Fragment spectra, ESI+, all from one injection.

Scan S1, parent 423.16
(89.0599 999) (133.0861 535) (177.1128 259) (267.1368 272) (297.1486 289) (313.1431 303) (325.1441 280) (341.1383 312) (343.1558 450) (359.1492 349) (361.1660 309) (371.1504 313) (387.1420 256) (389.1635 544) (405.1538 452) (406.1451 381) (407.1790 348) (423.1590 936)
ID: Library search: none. Formula: undetermined. By mass alone: 89.0599 C4H9O2+. RT 288 s.

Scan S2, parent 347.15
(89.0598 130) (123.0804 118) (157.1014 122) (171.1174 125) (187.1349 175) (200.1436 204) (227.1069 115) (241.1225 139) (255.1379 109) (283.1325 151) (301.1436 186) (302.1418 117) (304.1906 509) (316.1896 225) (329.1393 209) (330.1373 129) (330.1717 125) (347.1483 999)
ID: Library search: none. Formula: undetermined. By mass alone: 171.1174 C13H15+, 157.1014 C12H13+, 89.0598 C4H9O2+. RT 289 s.

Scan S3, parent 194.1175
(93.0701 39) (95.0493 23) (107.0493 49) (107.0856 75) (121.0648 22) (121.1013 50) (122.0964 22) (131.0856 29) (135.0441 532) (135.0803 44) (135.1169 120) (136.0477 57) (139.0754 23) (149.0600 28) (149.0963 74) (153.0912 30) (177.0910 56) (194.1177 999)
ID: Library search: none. Formula: undetermined. By mass alone: 135.1169 C10H15+, 131.0856 C10H11+, 121.1013 C9H13+, 107.0856 C8H11+, 93.0701 C7H9+. RT 289 s.

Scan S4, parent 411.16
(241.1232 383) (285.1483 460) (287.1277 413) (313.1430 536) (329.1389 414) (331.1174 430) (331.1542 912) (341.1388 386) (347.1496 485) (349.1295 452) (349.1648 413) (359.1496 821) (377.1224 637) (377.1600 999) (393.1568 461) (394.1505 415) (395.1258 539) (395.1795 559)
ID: Probably not a sample metabolite as such: calcium adduct ion, CaC15H33NO7S+. Estimated probability 0.55. RT 289 s.

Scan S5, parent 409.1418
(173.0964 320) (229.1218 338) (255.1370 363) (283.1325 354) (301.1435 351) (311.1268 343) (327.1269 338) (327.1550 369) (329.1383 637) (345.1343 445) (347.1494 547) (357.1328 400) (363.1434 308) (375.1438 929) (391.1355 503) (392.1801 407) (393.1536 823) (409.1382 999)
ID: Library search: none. Formula: undetermined. RT 290 s.

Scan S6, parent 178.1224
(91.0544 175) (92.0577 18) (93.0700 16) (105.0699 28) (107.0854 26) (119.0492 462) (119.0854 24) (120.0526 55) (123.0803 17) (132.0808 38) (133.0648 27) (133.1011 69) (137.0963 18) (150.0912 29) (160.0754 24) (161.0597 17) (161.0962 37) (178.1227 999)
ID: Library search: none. Formula: undetermined. By mass alone: 133.1011 C10H13+, 132.0808 C9H10N+, 119.0854 C9H11+, 107.0854 C8H11+, 105.0699 C8H9+, 91.0544 C7H7+. RT 290 s.

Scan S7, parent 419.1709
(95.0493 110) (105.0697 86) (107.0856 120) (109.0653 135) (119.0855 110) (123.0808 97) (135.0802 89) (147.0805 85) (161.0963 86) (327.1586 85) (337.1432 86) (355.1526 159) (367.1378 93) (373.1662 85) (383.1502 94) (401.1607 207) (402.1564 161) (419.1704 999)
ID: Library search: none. Formula: undetermined. By mass alone: 123.0808 C8H11O+, 119.0855 C9H11+, 109.0653 C7H9O+, 107.0856 C8H11+, 105.0697 C8H9+. RT 291 s.

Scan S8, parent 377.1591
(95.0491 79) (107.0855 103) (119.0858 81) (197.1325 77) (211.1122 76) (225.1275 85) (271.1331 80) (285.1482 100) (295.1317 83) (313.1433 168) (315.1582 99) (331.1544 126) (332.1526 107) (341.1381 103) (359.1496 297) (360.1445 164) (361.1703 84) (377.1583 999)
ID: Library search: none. Formula: undetermined. By mass alone: 119.0858 C9H11+, 107.0855 C8H11+. RT 294 s.

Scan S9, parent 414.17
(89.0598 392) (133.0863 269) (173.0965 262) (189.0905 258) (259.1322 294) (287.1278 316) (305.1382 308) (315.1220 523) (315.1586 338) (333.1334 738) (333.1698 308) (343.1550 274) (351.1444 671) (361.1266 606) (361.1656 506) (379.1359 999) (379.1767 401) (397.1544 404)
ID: Reads as metal adduct ion. A better scan would help confirm this. Estimated probability 0.54. RT 294 s.

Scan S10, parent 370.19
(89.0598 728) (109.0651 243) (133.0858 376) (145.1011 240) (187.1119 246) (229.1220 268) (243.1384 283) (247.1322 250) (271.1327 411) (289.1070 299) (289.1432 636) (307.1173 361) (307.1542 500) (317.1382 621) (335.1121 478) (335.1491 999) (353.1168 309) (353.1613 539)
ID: Probably not a sample metabolite as such: calcium adduct ion, CaC17H32NO5+. Estimated probability 0.62. RT 295 s.

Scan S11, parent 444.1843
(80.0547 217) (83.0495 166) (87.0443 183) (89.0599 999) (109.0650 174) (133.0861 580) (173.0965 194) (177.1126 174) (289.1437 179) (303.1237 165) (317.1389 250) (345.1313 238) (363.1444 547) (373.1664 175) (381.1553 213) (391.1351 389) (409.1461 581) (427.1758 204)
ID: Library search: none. Formula: undetermined. By mass alone: 89.0599 C4H9O2+, 87.0443 C4H7O2+, 83.0495 C5H7O+. RT 295 s.

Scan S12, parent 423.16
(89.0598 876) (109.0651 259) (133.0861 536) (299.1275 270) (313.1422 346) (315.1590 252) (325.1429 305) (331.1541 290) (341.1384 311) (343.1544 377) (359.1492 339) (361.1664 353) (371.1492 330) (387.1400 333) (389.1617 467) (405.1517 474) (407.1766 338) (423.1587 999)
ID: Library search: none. Formula: undetermined. By mass alone: 109.0651 C7H9O+, 89.0598 C4H9O2+. RT 295 s.

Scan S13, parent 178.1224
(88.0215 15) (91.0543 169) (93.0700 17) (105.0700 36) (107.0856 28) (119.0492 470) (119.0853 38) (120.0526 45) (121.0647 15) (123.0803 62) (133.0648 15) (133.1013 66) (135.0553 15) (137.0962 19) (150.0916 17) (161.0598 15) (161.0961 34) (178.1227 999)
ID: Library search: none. Formula: undetermined. By mass alone: 133.1013 C10H13+, 119.0853 C9H11+, 107.0856 C8H11+, 105.0700 C8H9+, 91.0543 C7H7+. RT 296 s.

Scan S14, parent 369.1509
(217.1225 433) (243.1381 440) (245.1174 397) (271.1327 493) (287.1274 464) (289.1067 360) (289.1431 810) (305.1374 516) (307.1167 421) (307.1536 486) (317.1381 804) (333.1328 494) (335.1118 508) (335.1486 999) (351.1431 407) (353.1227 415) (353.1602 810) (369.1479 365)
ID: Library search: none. Formula: undetermined. RT 296 s.

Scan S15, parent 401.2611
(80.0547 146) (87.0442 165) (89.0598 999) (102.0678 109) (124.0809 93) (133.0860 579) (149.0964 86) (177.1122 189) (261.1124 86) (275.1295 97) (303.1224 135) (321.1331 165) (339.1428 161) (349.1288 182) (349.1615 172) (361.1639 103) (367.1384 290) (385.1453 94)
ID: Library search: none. Formula: undetermined. By mass alone: 149.0964 C10H13O+, 89.0598 C4H9O2+, 87.0442 C4H7O2+. RT 296 s.

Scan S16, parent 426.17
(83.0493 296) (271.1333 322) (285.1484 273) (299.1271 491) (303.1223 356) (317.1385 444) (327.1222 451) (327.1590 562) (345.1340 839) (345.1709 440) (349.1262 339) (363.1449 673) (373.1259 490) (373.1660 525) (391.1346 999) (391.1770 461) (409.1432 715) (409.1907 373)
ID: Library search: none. Formula: undetermined. RT 296 s.

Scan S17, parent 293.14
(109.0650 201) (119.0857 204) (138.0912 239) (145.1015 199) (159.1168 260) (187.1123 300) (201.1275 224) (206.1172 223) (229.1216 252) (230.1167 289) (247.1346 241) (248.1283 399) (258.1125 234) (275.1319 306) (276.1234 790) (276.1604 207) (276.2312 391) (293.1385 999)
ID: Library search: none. Formula: undetermined. By mass alone: 159.1168 C12H15+, 145.1015 C11H13+, 119.0857 C9H11+, 109.0650 C7H9O+. RT 297 s.

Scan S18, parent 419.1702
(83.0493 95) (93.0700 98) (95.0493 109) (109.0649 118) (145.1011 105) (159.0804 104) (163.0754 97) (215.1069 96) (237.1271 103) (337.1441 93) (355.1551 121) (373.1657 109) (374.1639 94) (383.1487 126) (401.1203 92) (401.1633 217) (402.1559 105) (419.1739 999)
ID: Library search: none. Formula: undetermined. By mass alone: 145.1011 C11H13+, 93.0700 C7H9+. RT 297 s.

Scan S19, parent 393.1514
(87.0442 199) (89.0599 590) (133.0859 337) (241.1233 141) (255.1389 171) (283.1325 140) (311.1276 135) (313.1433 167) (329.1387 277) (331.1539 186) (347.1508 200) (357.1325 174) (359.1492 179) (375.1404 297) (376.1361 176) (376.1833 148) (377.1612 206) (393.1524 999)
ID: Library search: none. Formula: undetermined. By mass alone: 89.0599 C4H9O2+, 87.0442 C4H7O2+. RT 299 s.

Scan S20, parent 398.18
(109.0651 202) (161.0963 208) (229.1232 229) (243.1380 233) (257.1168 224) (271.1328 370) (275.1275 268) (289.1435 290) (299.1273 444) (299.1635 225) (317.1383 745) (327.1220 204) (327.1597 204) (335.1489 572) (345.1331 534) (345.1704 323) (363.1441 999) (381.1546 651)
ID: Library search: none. Formula: undetermined. By mass alone: 109.0651 C7H9O+. RT 300 s.

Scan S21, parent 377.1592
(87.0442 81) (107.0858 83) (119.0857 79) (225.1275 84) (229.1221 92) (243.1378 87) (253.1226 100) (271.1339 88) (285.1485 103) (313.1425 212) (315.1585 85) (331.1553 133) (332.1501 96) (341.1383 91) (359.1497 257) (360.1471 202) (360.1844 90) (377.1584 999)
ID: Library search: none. Formula: undetermined. By mass alone: 119.0857 C9H11+, 107.0858 C8H11+, 87.0442 C4H7O2+. RT 300 s.

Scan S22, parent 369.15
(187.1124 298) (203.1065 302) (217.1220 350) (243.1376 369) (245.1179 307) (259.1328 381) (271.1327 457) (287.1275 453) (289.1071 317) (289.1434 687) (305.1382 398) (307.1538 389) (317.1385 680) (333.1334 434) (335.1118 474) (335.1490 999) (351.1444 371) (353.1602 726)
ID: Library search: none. Formula: undetermined. RT 302 s.

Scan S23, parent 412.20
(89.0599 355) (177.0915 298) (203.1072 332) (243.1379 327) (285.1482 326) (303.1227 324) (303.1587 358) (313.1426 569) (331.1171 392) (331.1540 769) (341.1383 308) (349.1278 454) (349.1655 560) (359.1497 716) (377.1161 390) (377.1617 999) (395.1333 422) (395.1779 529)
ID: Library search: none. Formula: undetermined. By mass alone: 89.0599 C4H9O2+. RT 302 s.

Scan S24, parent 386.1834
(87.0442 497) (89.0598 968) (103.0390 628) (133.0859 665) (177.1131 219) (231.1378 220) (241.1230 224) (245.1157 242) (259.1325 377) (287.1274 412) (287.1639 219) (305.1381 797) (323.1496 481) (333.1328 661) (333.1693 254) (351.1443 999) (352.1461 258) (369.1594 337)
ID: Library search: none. Formula: undetermined. By mass alone: 103.0390 C4H7O3+, 89.0598 C4H9O2+, 87.0442 C4H7O2+. RT 302 s.

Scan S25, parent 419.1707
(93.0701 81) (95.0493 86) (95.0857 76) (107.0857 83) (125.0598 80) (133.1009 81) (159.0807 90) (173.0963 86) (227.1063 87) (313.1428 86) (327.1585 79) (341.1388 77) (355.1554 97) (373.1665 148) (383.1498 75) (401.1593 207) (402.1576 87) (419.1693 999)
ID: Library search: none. Formula: undetermined. By mass alone: 133.1009 C10H13+, 107.0857 C8H11+, 95.0857 C7H11+, 93.0701 C7H9+. RT 303 s.

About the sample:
Source given for the study: environmental samples
Mass spectrometer: Q Exactive
Preparation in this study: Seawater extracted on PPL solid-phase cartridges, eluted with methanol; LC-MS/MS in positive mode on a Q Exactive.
Sample: extract: PPL solid-phase extraction; material: seawater dissolved organic matter; method: positive mode
Data set: Marine DOM Hawaii K-Bay Survey
Accession: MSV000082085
